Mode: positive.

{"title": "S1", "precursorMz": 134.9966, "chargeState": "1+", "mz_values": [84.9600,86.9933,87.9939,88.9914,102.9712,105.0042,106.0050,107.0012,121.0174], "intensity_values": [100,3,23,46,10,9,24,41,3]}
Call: Reads as calcium adduct ion (CaC2H7O4+). tR 588 s.

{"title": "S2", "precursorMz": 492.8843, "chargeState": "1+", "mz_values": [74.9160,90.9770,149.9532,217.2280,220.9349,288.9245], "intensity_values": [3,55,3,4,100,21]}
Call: Likely inorganic or metal-containing ion. tR 591 s.

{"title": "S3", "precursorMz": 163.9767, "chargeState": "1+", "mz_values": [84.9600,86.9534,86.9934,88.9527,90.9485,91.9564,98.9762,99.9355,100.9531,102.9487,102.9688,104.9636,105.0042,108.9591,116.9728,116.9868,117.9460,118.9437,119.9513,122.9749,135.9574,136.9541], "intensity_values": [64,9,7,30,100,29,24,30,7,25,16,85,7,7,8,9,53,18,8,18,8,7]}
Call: Likely inorganic or metal-containing ion. tR 595 s.

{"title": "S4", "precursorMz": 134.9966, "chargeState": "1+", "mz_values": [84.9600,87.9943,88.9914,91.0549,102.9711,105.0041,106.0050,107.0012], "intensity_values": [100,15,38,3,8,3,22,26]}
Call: Reads as calcium adduct ion (CaC2H7O4+). tR 585 s.

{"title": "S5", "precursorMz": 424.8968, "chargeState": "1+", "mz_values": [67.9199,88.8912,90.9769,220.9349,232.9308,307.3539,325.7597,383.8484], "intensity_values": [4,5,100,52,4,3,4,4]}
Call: Likely inorganic or metal-containing ion. A better scan would help confirm this. tR 597 s.

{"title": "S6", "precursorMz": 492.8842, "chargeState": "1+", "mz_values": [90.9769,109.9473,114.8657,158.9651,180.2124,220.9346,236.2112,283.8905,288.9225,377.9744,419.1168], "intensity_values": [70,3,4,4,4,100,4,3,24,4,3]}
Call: Likely inorganic or metal-containing ion. tR 597 s.

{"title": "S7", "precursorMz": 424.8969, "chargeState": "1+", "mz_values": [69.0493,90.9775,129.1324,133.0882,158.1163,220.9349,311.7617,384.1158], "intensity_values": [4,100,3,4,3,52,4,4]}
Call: Likely inorganic or metal-containing ion. tR 592 s.

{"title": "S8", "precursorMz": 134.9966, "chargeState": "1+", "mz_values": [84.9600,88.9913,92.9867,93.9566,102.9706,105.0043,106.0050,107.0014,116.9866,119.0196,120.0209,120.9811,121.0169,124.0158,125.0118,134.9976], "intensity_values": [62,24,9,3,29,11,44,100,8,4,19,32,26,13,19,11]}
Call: Reads as calcium adduct ion (CaC2H7O4+). tR 592 s.

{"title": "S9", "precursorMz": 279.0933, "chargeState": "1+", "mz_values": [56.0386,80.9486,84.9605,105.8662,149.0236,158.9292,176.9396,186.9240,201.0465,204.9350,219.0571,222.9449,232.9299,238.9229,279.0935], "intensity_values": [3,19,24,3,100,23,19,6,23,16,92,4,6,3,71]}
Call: Composition C18H16OP+; not identified further. Some main peaks are unassigned, so the spectrum may be mixed. tR 594 s.

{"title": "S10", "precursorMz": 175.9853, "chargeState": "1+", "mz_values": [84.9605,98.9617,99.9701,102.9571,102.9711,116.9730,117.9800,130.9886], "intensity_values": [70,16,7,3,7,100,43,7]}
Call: Likely inorganic or metal-containing ion. tR 592 s.

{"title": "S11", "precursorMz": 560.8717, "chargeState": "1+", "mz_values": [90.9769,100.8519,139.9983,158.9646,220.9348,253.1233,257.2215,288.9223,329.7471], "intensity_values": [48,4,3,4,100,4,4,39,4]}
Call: Likely inorganic or metal-containing ion. tR 596 s.

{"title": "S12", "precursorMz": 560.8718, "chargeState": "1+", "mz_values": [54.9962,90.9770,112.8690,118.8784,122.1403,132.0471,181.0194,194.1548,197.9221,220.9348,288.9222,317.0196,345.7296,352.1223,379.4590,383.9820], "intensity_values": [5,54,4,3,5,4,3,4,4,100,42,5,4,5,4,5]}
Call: Likely inorganic or metal-containing ion. tR 589 s.

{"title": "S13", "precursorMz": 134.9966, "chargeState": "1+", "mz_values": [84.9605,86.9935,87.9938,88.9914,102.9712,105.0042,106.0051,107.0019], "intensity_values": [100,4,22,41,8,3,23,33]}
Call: Reads as calcium adduct ion (CaC2H7O4+). tR 596 s.

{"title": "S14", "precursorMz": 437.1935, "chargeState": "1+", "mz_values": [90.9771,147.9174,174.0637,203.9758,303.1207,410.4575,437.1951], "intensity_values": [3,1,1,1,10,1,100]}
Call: Best ion formula, uncertain: C24H30NaO6+. tR 595 s.
Fragment ions: 303.1207 C15H20NaO5+; 437.1951 precursor

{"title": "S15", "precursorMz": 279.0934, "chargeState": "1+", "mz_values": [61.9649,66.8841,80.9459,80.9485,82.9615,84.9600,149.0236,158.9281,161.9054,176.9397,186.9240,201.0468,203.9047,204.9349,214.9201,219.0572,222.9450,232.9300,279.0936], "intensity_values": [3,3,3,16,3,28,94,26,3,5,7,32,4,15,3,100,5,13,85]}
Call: Composition C18H16OP+; not identified further. Some main peaks are unassigned, so the spectrum may be mixed. tR 584 s.

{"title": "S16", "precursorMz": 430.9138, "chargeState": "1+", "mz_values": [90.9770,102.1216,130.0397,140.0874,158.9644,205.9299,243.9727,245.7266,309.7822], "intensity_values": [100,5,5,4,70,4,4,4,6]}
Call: Likely inorganic or metal-containing ion. tR 591 s.

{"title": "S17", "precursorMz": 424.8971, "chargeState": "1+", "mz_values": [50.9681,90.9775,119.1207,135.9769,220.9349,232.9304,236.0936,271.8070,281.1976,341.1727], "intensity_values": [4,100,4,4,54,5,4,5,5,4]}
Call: Likely inorganic or metal-containing ion. A better scan would help confirm this. tR 584 s.

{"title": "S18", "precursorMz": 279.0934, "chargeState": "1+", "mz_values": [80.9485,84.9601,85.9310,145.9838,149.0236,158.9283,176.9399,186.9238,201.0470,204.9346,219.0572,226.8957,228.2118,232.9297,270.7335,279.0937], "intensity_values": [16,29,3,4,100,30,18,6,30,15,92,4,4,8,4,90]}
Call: Composition C18H16OP+; not identified further. Some main peaks are unassigned, so the spectrum may be mixed. tR 589 s.

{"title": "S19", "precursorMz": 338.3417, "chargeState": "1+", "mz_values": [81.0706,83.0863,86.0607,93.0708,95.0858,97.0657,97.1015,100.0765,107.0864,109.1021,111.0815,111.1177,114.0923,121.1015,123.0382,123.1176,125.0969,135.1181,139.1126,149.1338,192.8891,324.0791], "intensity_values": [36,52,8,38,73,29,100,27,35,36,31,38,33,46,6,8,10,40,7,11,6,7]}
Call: Ion C22H44NO+, likely [M+H]+ of C22H43NO; structure open. Likely class: Fatty Acyls. tR 597 s.
Fragment ions: 81.0706 C6H9+; 83.0863 C6H11+; 86.0607 C4H8NO+; 93.0708 C7H9+; 95.0858 C7H11+; 97.0657 C6H9O+; 97.1015 C7H13+; 100.0765 C5H10NO+; 107.0864 C8H11+; 109.1021 C8H13+; 111.0815 C7H11O+; 111.1177 C8H15+; 114.0923 C6H12NO+; 121.1015 C9H13+; 123.1176 C9H15+; 125.0969 C8H13O+; 135.1181 C10H15+; 139.1126 C9H15O+; 149.1338 C11H17+

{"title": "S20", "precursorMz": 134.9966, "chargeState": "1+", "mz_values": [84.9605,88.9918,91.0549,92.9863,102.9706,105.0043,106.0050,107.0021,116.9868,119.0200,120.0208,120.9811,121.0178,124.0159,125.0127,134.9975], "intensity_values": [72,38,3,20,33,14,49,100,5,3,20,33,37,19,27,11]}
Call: Reads as calcium adduct ion (CaC2H7O4+). tR 599 s.

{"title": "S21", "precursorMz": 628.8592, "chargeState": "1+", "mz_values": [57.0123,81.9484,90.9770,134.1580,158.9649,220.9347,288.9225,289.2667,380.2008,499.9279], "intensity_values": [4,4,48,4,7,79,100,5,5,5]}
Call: Likely inorganic or metal-containing ion. tR 590 s.

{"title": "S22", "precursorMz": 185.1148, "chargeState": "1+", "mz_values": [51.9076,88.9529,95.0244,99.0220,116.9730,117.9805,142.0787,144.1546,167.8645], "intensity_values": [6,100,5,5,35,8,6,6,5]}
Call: Likely inorganic or metal-containing ion. tR 599 s.

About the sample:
MS platform: Thermo Fusion
Sample: material: metabolite standards; run type: standard
Project: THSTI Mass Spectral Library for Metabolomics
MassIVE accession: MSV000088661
